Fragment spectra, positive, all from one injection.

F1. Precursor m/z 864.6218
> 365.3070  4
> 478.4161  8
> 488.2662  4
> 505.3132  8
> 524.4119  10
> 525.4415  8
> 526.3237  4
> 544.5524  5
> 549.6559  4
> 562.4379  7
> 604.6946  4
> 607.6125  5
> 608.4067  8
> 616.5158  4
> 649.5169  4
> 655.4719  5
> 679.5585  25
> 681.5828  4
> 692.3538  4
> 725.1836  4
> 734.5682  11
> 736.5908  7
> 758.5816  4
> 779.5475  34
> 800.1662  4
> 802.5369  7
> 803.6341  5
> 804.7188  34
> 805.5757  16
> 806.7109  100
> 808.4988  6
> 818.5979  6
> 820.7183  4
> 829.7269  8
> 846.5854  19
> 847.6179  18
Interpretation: Best ion formula, uncertain: C46H90NO11S+. A better scan would help confirm this. RT 17.5 min.

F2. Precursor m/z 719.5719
> 184.0995  100 [C12H12N2+•]
> 595.5457  11
> 701.6096  19
Interpretation: Tentatively the lipid SM 34:1;O3 (C39H79N2O7P, [M+H]+). A better scan would help confirm this. Confidence 0.66. RT 17.5 min.

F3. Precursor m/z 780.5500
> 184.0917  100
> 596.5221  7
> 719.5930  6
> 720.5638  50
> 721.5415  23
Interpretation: Best ion formula, uncertain: C44H79NO8P+. A better scan would help confirm this. Much of the strong signal is not assigned to this ion. RT 17.6 min.

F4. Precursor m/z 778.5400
> 146.9820  51 [C2H5NaO4P+]
> 184.0737  4
> 463.2222  3
> 573.4880  27
> 595.4705  100
> 719.4628  56 [C39H69NaO8P+ (C3H9N lost)]
> 778.5362  34 [precursor]
Interpretation: Best ion formula, uncertain: C42H78NNaO8P+. Class: Glycerophospholipids. Confidence 0.51. RT 17.8 min.

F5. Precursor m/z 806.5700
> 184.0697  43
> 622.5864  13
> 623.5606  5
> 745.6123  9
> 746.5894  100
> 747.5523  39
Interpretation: Best ion formula, uncertain: C46H81NO8P+. A better scan would help confirm this. RT 17.9 min.

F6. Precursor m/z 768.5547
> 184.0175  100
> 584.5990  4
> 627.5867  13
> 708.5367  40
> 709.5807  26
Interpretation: Best ion formula, uncertain: C43H79NO8P+. A better scan would help confirm this. RT 17.9 min.

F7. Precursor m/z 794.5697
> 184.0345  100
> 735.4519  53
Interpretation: Best ion formula, uncertain: C45H81NO8P+. A better scan would help confirm this. RT 17.9 min.

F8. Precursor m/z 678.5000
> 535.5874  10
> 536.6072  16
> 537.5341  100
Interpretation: Likely inorganic or metal-containing ion. A better scan would help confirm this. Confidence 0.78. RT 18.2 min.

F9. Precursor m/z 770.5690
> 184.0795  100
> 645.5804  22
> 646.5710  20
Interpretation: Best ion formula, uncertain: C43H81NO8P+. Much of the strong signal is not assigned to this ion. RT 18.2 min.

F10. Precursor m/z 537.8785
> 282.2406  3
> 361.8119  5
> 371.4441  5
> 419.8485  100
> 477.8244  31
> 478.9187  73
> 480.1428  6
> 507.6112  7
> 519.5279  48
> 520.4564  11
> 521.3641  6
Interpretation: Likely inorganic or metal-containing ion. Confidence 0.65. RT 18.5 min.

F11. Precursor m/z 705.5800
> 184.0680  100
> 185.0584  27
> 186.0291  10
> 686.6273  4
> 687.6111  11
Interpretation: Best ion formula, uncertain: C40H82O7P+. A better scan would help confirm this. Much of the strong signal is not assigned to this ion. RT 18.6 min.

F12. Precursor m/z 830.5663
> 146.9819  50 [C2H5NaO4P+]
> 339.2897  3
> 625.5191  21
> 647.5009  100
> 771.4941  17 [C43H73NaO8P+ (C3H9N lost)]
> 830.5688  4 [precursor]
Interpretation: Ion C46H82NNaO8P+, likely [M+Na]+ of C46H82NO8P; structure open. Class: Glycerophospholipids. Confidence 0.78. RT 19.0 min.

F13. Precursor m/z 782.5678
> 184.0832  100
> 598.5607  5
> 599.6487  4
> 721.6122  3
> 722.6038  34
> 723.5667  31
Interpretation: Best ion formula, uncertain: C44H81NO8P+. A better scan would help confirm this. RT 19.0 min.

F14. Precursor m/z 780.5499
> 146.9819  100 [C2H5NaO4P+]
> 184.0734  5
> 465.2383  7 [C23H39NaO6P+]
> 575.5037  50
> 597.4854  75
> 721.4777  14 [C39H71NaO8P+ (C3H9N lost)]
> 780.5538  4 [precursor]
Interpretation: Ion C42H80NNaO8P+, likely [M+Na]+ of C42H80NO8P; structure open. Class: Glycerophospholipids. Confidence 0.83. RT 19.2 min.

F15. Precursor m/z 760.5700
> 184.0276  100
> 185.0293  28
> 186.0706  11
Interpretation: Best ion formula, uncertain: C45H78NO8+. A better scan would help confirm this. Much of the strong signal is not assigned to this ion. RT 19.3 min.

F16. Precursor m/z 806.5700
> 146.9819  50 [C2H5NaO4P+]
> 184.0735  6
> 465.2384  3
> 601.5193  28
> 623.5016  100
> 747.4936  55 [C41H73NaO8P+ (C3H9N lost)]
> 806.5677  33 [precursor]
Interpretation: Likely the lipid PC 36:3 (C44H82NO8P, [M+Na]+). Confidence 0.84. RT 19.4 min.

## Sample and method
Species: Homo sapiens
Instrument: LTQ Velos ETD
Sample: clinical group: undiagnosed disease network participant (proband or relative); method: LC-MS/MS lipidomics, positive mode; material: blood plasma
Data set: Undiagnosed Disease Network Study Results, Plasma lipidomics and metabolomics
